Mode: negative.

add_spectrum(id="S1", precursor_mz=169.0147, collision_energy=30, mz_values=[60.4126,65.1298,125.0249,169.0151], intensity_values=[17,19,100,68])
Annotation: Ion formula C7H5O5-; adduct and structure open. This scan alone may not settle the call. (p = 0.98). tR 116 s.
Peaks: 125.0249 = C6H5O3- (CO2 lost); 169.0151 = C7H5O5- (precursor)

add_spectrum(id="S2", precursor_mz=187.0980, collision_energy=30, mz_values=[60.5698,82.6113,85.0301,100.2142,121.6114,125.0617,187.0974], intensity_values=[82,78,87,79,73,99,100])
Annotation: Likely formula C9H16O4 ([M-H]-, ion C9H15O4-). Much of the strong signal is not assigned to this ion. The spectrum may be mixed. tR 114 s.

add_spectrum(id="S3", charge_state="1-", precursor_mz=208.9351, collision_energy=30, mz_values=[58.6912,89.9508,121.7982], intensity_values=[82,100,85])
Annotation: Best ion formula, uncertain: C5H3Cl2N2OS-. This scan alone may not settle the call. Much of the strong signal is not assigned to this ion. tR 115 s.

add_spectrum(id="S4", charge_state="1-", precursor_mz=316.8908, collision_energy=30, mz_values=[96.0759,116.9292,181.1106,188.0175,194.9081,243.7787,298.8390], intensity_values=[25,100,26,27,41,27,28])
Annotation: Likely inorganic or metal-containing ion. (p = 0.65). tR 116 s.

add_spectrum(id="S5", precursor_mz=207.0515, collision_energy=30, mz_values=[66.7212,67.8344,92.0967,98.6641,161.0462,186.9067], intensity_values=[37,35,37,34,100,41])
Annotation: Ion formula C7H11O7-; adduct and structure open. Much of the strong signal is not assigned to this ion. tR 116 s.

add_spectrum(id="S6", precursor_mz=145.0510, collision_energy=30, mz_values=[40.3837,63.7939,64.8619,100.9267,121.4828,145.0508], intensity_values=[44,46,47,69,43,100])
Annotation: Ion formula C6H9O4-; adduct and structure open. This scan alone may not settle the call. Much of the strong signal is not assigned to this ion. tR 115 s.

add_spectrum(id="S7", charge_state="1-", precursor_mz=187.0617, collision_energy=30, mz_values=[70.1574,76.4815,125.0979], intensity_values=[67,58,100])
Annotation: Ion formula C8H11O5-; adduct and structure open. This scan alone may not settle the call. Much of the strong signal is not assigned to this ion. tR 116 s.

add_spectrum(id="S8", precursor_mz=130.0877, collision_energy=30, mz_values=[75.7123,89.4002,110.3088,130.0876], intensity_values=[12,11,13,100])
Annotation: Ion formula C6H12NO2-; adduct and structure open. This scan alone may not settle the call. tR 116 s.

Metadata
Sample origin: Staphylococcus xylosus
Instrument: Thermo Orbitrap Exploris 120
Material: sterilized milk culture
Group: psychrophile
Method: negative ion mode
Treatment: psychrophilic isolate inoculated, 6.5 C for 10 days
Strain: isolate E63
This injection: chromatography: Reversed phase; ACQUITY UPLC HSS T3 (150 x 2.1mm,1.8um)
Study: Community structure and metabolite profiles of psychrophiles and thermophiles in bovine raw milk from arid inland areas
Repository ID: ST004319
